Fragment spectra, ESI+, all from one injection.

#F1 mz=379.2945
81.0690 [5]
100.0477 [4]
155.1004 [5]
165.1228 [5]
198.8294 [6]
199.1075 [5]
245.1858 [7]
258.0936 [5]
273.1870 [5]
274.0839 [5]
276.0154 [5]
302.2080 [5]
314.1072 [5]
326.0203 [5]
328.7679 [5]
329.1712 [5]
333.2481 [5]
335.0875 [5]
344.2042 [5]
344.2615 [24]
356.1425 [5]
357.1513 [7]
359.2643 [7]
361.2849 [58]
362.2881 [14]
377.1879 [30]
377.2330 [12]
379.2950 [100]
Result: Ion formula probably C22H39N2O3+. It comes off at 251 s.

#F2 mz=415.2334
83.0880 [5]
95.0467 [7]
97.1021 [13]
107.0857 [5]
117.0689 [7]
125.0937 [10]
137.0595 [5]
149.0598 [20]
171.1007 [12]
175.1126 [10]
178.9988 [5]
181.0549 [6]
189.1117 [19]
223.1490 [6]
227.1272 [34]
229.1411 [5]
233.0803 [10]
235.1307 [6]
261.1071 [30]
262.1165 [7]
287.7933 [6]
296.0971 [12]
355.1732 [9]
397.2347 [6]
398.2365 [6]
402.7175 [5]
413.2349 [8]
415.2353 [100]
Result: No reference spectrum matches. No confident formula. Low-mass fragments fit 117.0689 C9H9+, 107.0857 C8H11+. It comes off at 252 s.

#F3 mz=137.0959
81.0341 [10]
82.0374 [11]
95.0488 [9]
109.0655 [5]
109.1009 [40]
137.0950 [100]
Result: Composition C9H13O+; not identified further. A better scan would help confirm this. It comes off at 250 s.
Peaks:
- 81.0341 C5H5O+ (loss of C4H8)
- 95.0488 C6H7O+ (loss of C3H6)
- 109.1009 C8H13+ (loss of CO)
- 137.0950 C9H13O+ (precursor)

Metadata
Organism or sample type: Homo sapiens
MS platform: maXis
Preparation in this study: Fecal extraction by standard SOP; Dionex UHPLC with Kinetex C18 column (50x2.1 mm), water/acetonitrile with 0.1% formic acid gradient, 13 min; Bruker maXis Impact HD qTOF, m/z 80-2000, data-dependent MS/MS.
This injection: material: feces
Dataset: Danone fermentation study
Keywords: fecal, fermentation, fermented foods
